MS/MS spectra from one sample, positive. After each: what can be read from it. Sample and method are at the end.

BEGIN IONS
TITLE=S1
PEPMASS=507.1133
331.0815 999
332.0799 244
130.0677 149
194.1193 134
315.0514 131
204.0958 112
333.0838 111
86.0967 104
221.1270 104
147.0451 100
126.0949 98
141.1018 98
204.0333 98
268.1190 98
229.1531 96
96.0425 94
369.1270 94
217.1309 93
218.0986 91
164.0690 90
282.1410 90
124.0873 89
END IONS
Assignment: Losses from the precursor: C6H8O6 to 331.0815. Small ions: 86.0967 C5H12N+. It comes off at 246 s.

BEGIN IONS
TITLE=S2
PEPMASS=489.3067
233.1651 999 C14H21N2O+
120.0804 625 C8H10N+
261.1563 314 C10H21N4O4+
86.0951 224
229.1660 206 C10H21N4O2+
121.0823 179
234.1629 170
262.1611 168
86.0336 138
441.2230 137
304.2721 133
319.0204 128
363.0604 128
253.0103 125
185.1292 118 C9H17N2O2+
117.0778 115
315.2432 114 C20H31N2O+
132.0978 110
122.0276 109
124.1093 107
214.1796 105 C12H24NO2+
252.1068 105
END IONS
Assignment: Ion C26H41N4O5+, likely [M+H]+ of C26H40N4O5; structure open. It comes off at 271 s.

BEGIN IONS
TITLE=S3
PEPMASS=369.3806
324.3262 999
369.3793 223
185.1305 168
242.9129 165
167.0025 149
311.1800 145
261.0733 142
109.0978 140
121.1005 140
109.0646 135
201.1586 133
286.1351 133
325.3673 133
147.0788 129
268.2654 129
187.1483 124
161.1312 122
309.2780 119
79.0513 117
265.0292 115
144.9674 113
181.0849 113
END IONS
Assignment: Small ions: 121.1005 C9H13+. It comes off at 471 s.

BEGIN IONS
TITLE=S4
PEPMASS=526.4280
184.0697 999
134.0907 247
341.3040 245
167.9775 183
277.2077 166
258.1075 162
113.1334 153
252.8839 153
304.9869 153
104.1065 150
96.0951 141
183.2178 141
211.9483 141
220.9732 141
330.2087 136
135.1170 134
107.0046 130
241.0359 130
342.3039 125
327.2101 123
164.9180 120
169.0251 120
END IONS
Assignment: Small ions: 135.1170 C10H15+, 113.1334 C8H17+, 104.1065 C5H14NO+. Often a marker: 104.1065 (choline); isomers are possible. It comes off at 472 s.

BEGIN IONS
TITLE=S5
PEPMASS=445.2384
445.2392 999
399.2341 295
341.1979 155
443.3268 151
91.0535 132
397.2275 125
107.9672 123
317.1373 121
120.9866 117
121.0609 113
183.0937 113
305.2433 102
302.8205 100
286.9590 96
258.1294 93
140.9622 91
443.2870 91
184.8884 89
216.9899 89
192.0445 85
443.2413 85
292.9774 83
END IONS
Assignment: Losses from the precursor: CH2O2 to 399.2341. Small ions: 91.0535 C7H7+. Often a marker: 91.0535 (benzyl or tropylium); isomers are possible. It comes off at 687 s.

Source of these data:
Source: Mus musculus
Acquired on: maXis
Study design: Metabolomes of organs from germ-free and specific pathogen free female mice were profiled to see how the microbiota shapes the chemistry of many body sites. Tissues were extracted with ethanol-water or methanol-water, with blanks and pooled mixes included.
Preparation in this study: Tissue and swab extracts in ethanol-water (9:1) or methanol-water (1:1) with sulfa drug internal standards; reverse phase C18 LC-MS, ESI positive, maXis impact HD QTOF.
Genotype: germ free
Method: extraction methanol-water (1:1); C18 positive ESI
Sex: female
Health: healthy
Extract: methanol-water (1:1)
Title: 3D Germ Free and Specific Pathogen Free Mice
Keywords: mouse
